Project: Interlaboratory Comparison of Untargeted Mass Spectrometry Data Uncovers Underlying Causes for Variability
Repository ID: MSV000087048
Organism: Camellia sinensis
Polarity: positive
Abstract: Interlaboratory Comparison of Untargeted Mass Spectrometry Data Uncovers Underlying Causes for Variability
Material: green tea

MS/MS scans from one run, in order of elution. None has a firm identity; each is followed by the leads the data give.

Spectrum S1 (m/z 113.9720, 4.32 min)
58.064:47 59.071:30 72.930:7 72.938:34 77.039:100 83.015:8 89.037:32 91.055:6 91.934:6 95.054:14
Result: Likely inorganic or metal-containing ion. A better scan would help confirm this. Confidence 0.78.

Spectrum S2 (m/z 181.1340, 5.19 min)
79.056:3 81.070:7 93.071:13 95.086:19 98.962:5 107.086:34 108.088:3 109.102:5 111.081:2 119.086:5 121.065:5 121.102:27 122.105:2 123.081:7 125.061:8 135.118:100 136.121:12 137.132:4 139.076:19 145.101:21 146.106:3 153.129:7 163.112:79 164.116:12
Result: Ion formula probably C10H17N2O+. Another ion of the same compound would help confirm this.

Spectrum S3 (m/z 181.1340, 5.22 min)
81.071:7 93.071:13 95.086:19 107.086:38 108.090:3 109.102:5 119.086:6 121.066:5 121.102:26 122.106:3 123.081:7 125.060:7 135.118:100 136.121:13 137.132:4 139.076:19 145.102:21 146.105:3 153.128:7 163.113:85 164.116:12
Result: Ion formula probably C10H17N2O+. Another ion of the same compound would help confirm this.

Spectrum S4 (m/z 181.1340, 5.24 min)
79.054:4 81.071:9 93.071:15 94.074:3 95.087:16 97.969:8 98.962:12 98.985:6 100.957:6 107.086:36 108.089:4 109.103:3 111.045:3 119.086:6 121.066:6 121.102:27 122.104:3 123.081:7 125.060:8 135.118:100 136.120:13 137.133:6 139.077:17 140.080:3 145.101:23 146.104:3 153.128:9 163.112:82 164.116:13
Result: Ion formula probably C10H17N2O+. Another ion of the same compound would help confirm this.

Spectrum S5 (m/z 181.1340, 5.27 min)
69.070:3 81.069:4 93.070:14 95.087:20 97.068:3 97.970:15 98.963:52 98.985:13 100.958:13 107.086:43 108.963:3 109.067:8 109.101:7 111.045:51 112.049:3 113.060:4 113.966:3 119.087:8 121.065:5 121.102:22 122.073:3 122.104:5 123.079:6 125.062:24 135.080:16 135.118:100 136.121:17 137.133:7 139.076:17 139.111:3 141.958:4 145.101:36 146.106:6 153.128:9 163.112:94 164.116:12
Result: Ion formula probably C10H17N2O+. Another ion of the same compound would help confirm this.

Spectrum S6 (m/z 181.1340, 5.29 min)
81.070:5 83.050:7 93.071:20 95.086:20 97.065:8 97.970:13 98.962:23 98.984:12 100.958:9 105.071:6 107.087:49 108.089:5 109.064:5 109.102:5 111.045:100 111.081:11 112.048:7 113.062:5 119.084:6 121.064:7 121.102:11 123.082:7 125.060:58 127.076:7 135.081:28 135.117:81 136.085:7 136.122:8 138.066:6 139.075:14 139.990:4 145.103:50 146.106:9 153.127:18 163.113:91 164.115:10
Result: Ion formula probably C10H17N2O+. Another ion of the same compound would help confirm this.

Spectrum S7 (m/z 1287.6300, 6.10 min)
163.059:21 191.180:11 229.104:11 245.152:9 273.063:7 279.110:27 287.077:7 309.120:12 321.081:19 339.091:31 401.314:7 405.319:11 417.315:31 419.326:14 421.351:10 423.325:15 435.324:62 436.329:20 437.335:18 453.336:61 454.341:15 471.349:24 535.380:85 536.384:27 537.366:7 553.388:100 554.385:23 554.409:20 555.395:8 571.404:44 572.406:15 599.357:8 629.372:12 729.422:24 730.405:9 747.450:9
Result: The ion is C63H99O27+. Much of the strong signal is not assigned to this ion.

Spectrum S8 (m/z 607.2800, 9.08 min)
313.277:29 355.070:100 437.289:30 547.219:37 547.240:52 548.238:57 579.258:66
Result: Likely siloxane background ion. A better scan would help confirm this. Confidence 0.93.

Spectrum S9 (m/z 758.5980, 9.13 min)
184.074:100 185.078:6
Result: Ion C43H85NO7P+, likely [M+H]+ of C43H84NO7P; structure open. A better scan would help confirm this. Confidence 0.80.

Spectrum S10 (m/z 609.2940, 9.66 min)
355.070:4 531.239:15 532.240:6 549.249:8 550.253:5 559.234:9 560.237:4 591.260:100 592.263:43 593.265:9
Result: Likely siloxane background ion. A better scan would help confirm this. Confidence 0.88.

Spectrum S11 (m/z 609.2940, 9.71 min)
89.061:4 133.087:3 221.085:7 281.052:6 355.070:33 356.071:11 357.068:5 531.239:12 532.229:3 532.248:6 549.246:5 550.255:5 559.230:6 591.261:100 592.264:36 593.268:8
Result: Likely siloxane background ion. A better scan would help confirm this. Confidence 0.85.

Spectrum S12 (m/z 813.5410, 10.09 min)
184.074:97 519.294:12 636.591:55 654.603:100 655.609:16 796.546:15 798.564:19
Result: Likely siloxane background ion. A better scan would help confirm this. Confidence 0.93.

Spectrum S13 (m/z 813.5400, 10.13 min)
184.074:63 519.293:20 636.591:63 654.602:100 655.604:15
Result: Likely siloxane background ion. A better scan would help confirm this. Confidence 0.93.

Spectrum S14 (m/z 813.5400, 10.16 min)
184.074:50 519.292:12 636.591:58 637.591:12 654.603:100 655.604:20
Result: Likely siloxane background ion. A better scan would help confirm this. Confidence 0.93.

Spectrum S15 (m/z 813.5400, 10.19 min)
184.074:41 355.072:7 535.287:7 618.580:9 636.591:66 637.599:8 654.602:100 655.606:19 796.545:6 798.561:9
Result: Likely siloxane background ion. A better scan would help confirm this. Confidence 0.93.
